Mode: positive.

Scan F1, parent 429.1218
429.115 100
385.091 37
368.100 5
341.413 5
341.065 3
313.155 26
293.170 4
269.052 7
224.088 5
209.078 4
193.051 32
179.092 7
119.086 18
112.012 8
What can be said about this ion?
The ion is C22H21O9+. This ion alone may not settle the call. tR 137 s.

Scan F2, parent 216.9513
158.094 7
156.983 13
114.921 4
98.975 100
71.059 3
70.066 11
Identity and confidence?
Likely inorganic or metal-containing ion. tR 77 s.

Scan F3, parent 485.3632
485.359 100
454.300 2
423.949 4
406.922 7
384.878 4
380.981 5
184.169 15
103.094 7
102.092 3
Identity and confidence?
Best ion formula, uncertain: C26H49N2O6+. tR 56 s.

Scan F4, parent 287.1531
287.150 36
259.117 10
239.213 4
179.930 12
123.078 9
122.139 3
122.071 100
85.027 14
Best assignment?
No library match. Tentative formulas, best first: C15H19N4O2+ 0.41. Neutral losses: C2H4 to 259.117. Fragments with one fitting formula: 122.071 C6H8N3+. tR 61 s.

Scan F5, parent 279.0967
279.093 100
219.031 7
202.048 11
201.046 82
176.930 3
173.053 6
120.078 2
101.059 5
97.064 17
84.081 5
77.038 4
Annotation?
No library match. No confident formula. Neutral losses: C6H6 to 201.046. Fragments with one fitting formula: 101.059 C5H9O2+. tR 133 s.

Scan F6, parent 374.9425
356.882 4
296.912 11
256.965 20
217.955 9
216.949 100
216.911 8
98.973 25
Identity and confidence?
Likely inorganic or metal-containing ion. tR 110 s.

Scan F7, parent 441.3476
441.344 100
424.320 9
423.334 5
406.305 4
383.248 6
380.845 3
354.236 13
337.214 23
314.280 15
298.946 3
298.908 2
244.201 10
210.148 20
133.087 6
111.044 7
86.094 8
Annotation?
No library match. No confident formula. Neutral losses: H2O + NH3 to 406.305. Fragments with one fitting formula: 111.044 C6H7O2+. tR 62 s.

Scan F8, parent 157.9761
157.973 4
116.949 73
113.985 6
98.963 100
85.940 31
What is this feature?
Likely inorganic or metal-containing ion. tR 58 s.

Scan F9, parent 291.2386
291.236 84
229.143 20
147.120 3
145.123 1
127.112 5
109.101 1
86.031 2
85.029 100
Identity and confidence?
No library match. No confident formula. Fragments with one fitting formula: 127.112 C8H15O+, 85.029 C4H5O2+. tR 64 s.

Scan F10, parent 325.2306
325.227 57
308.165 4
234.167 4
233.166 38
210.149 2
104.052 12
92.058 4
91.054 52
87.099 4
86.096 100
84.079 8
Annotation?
[M]+ of C21H29N2O; best candidate, uncertain: Denatonium, CC[N+](CC)(CC(=O)Nc1c(C)cccc1C)Cc1ccccc1. The call may need more than this one scan. tR 67 s.
Assigned peaks: 325.227 = precursor | 91.054 = C7H7+ | 86.096 = C5H12N+
Ranked candidates for C21H29N2O [M]+: Denatonium, CC[N+](CC)(CC(=O)Nc1c(C)cccc1C)Cc1ccccc1 (0.51) | something else (0.49)

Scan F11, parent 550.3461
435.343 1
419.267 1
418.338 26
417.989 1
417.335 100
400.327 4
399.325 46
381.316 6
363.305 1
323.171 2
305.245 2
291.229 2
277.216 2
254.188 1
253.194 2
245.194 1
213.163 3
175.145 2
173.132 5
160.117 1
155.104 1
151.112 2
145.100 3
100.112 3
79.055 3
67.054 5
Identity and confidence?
The ion is C27H52NO8S+. Much of the strong signal is not assigned to this ion. tR 128 s.

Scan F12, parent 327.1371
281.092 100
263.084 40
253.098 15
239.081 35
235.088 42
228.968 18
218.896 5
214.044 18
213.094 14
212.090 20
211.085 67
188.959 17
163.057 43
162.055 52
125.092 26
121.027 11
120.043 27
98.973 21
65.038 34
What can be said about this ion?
Likely formula C18H18N2O4 ([M+H]+, ion C18H19N2O4+). tR 91 s.

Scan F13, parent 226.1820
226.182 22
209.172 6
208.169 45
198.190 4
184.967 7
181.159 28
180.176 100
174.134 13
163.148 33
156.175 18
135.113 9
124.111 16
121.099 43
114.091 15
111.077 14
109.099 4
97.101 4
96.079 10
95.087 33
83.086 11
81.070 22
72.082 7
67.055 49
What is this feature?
Best ion formula, uncertain: C13H24NO2+. The call may need more than this one scan. tR 95 s.

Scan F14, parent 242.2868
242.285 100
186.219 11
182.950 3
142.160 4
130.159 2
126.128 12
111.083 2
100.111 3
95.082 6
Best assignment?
The ion is C16H36N+. tR 103 s.

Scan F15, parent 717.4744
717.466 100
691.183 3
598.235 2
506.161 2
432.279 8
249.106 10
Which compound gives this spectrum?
Best ion formula, uncertain: C36H66KN6O6+. This ion alone may not settle the call. tR 61 s.
Assigned peaks: 717.466 = precursor | 432.279 = C28H41KO+•

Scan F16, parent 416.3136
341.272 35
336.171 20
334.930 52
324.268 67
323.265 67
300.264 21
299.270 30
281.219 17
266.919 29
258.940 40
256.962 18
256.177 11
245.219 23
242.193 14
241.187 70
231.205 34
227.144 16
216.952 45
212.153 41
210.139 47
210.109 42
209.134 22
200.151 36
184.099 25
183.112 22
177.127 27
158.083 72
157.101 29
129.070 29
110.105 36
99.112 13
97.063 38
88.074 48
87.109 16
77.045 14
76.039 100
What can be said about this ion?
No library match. No confident formula. Fragments with one fitting formula: 129.070 C10H9+. tR 94 s.

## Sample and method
Mass spectrometer: 6560 Q-TOF LC/MS
Preparation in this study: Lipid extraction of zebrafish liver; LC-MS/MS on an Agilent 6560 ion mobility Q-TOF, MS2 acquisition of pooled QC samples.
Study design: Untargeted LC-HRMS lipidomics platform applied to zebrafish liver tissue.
Run details: run type: pooled QC
Dataset: Lipidomics of zebrafish liver tissues
